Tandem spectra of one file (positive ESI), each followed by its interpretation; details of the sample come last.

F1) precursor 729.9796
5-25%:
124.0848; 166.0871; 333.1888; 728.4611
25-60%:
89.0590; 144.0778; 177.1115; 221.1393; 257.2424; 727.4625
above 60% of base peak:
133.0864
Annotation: Small ions: 133.0864 C6H13O3+, 89.0590 C4H9O2+. Often a marker: 133.0864 (polyethylene glycol unit), 89.0590 (polyethylene glycol unit); isomers are possible. Retention 7.6 min.

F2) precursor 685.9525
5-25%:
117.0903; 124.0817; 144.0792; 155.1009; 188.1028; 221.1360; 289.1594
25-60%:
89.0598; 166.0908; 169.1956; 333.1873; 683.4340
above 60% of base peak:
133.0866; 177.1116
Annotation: Small ions: 169.1956 C12H25+, 133.0866 C6H13O3+, 89.0598 C4H9O2+. Often a marker: 133.0866 (polyethylene glycol unit), 89.0598 (polyethylene glycol unit); isomers are possible. Retention 7.6 min.

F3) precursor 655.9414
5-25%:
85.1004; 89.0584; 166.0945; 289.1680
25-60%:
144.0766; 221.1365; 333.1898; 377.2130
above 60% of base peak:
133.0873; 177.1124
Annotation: Small ions: 144.0766 C5H10N3O2+, 85.1004 C6H13+. Retention 8.2 min.

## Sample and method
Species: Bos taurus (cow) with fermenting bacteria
Instrument: maXis
Study design: Metabolite profiling of commercial and homemade yogurts, milk with yogurt culture, and organic milk from a food metabolomics class project. Samples differ by product type and brand, with a few runs of solvent blanks and standards.
Sample metadata: brand: homemade (Horizon milk+Kroger yogurt); material: milk with yogurt culture; method: C18 reverse phase, positive ESI, maXis Impact; extract: ethanol-water (19:1)
Title: Sytem wide MS class 2018 Food group 4 milk yogurt
Keywords: yogurt, milk, food, GFOP
Repository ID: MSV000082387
